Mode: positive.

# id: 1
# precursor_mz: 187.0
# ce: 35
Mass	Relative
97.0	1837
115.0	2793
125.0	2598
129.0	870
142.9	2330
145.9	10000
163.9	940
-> Reads as inorganic or metal-containing ion. A better scan would help confirm this. (p = 0.78). Retention 8 s.

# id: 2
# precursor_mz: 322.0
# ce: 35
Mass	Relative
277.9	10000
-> Reads as inorganic or metal-containing ion. (p = 0.65). Retention 434 s.

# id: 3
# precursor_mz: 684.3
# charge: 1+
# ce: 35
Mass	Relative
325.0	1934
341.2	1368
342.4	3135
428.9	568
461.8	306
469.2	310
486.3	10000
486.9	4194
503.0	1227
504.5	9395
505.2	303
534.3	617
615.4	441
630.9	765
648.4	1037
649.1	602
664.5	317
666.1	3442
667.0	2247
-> Ion formula probably C24H46NO21+. Retention 414 s.

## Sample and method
Listed for the study as a whole: Physcomitrium patens, blank sample
Mass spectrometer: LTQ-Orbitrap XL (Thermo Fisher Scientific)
This injection: organism: Physcomitrium patens; tissue: gametophore; strain: Gransden; treatment: 18O treatment
Dataset: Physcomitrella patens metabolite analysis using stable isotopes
